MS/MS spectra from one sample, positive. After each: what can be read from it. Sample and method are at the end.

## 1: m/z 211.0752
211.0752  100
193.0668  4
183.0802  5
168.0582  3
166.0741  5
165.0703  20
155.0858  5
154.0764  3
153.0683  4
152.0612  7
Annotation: Tentative composition C14H11O2+. This ion alone may not settle the call. (p = 0.88). It comes off at 4.6 min.
Fragment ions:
  211.0752 C14H11O2+ precursor
  183.0802 C13H11O+ loss of CO
  165.0703 C13H9+ loss of CH2O2
  155.0858 C12H11+ loss of C2O2
  154.0764 C12H10+•
  152.0612 C12H8+•

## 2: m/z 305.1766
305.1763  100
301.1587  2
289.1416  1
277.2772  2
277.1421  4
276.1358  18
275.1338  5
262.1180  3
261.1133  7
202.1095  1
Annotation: Tentative composition C19H21N4+. (p = 0.58). It comes off at 4.6 min.
Fragment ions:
  305.1763 C19H21N4+ precursor
  276.1358 C17H16N4+•
  261.1133 C16H13N4+ loss of C3H8
Possible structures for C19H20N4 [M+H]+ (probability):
  CCCc1nc2c(C)cc(-c3nc4ccccc4n3C)cc2[nH]1: 0.38
  not listed: 0.62

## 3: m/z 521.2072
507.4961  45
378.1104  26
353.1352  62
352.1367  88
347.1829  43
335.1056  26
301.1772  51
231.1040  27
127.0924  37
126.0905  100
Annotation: Tentative composition C24H33N4O7S+. (p = 0.65). It comes off at 4.7 min.
Fragment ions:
  378.1104 C17H20N3O5S+
  353.1352 C19H19N3O4+•
  347.1829 C18H25N3O4+•
  335.1056 C16H19N2O4S+
  301.1772 C17H23N3O2+•
  231.1040 C11H19O3S+
  126.0905 C7H12NO+
Possible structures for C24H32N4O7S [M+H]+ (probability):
  CCC1=C(C)CN(C(=O)NCCc2ccc(S(=O)(=O)NC(=O)NC3CCC(C(=O)O)CC3)cc2)C1=O: 0.31
  CCC1=C(C)CN(C(=O)NCCc2ccccc2S(=O)(=O)NC(=O)NC2CCC(C(=O)O)CC2)C1=O (in silico): 0.04
  CCC1=C(C)CN(C(=O)NCCc2cccc(S(=O)(=O)NC(=O)NC3CCC(C(=O)O)CC3)c2)C1=O (in silico): 0.04
  not listed: 0.61

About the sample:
Source: Homo sapiens
Mass spectrometer: maXis 4G
Preparation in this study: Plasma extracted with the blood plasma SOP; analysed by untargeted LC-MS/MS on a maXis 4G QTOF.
Run details: clinical group: liver cirrhosis; material: blood plasma
Study: Nobel twin study blood plasma
Tags: blood, serum, twins, NAFLD, Cirrhosis
